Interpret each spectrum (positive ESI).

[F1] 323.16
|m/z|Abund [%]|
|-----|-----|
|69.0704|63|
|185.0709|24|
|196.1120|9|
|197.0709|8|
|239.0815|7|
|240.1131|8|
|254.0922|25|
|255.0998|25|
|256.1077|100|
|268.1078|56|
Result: Reads as metal adduct ion. Confidence 0.56. Eluted at 3.3 min.

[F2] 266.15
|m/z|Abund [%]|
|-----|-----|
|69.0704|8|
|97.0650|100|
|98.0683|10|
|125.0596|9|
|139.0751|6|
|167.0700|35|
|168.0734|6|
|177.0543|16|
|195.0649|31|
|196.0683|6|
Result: Best ion formula, uncertain: C15H21O4+. What was isolated is the M+1 isotope of that ion. Confidence 0.85. Eluted at 3.2 min.

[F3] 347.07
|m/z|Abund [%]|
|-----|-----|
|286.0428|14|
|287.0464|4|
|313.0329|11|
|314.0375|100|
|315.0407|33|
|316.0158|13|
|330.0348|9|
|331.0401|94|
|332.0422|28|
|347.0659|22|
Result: Best ion formula, uncertain: C17H13O8+. What was isolated is the M+2 isotope of that ion. Eluted at 3.6 min.

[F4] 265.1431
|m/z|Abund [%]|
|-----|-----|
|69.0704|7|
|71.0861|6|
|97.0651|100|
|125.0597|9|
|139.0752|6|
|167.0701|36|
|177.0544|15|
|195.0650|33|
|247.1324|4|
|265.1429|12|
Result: By mass alone: 71.0861 C5H11+, 69.0704 C5H9+. Eluted at 3.3 min.

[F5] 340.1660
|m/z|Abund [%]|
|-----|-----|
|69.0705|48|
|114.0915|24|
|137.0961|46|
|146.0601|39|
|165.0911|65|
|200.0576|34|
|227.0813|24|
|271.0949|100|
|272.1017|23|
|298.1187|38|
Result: By mass alone: 69.0705 C5H9+. Eluted at 3.4 min.

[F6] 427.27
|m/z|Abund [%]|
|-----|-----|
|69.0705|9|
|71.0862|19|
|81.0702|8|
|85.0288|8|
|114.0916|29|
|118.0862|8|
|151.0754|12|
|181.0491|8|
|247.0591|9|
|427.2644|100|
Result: By mass alone: 118.0862 C5H12NO2+, 71.0862 C5H11+, 69.0705 C5H9+. Eluted at 3.4 min.

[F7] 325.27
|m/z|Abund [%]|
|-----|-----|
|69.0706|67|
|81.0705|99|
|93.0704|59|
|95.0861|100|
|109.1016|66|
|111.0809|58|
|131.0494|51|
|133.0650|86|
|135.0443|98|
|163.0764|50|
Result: By mass alone: 95.0861 C7H11+, 93.0704 C7H9+, 81.0705 C6H9+, 69.0706 C5H9+. Eluted at 3.2 min.

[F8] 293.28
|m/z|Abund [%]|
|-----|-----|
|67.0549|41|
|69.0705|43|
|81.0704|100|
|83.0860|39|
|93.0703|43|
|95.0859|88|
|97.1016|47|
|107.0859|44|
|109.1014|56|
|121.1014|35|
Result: By mass alone: 83.0860 C6H11+, 81.0704 C6H9+, 69.0705 C5H9+, 67.0549 C5H7+. Eluted at 3.7 min.

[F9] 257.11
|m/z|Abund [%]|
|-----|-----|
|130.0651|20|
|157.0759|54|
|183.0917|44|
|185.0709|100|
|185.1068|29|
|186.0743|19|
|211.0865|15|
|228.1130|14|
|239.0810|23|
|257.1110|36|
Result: Best ion formula, uncertain: C14H14N3O2+. What was isolated is the M+1 isotope of that ion. Confidence 0.70. Eluted at 3.3 min.

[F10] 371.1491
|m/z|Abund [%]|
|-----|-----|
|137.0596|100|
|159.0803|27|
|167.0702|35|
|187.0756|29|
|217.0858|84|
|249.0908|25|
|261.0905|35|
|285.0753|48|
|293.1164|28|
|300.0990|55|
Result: No annotation. Eluted at 3.3 min.

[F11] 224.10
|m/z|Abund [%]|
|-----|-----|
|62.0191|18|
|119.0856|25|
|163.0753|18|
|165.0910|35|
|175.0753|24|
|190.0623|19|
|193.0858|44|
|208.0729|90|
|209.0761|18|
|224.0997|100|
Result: Tentatively 5,7-dimethoxy-4,6-dimethyl-3H-2-benzofuran-1-one, COc1c(C)c2c(c(OC)c1C)C(=O)OC2 or a related isomer (C12H14O4, [M+H]+). What was isolated is the M+1 isotope of that ion. Confidence 0.51. Eluted at 3.6 min.

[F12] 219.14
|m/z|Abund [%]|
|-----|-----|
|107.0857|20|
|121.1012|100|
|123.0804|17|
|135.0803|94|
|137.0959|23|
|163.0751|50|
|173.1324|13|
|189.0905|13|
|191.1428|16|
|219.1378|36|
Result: Unassigned. Eluted at 3.3 min.

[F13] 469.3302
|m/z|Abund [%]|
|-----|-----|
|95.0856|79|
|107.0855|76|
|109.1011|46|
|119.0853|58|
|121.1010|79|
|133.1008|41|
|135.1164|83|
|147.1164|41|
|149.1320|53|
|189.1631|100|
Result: Unknown. Eluted at 3.2 min.

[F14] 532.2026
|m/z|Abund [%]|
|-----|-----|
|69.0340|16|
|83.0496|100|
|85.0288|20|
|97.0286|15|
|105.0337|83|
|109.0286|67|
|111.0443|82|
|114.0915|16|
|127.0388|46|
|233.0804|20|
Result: Not annotated. Eluted at 3.2 min.

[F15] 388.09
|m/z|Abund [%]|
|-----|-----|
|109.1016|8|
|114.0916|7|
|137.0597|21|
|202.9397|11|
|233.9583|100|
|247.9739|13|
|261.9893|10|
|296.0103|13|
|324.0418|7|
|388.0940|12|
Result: Unknown. Eluted at 3.3 min.

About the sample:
Organism or sample type: Euphorbiaceae
Instrument: Q-Exactive Plus
Preparation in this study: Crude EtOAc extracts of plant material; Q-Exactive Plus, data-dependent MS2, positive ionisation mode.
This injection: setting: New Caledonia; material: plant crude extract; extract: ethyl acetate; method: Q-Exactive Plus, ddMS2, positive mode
Dataset: New Caledonian Euphorbiaceae part1
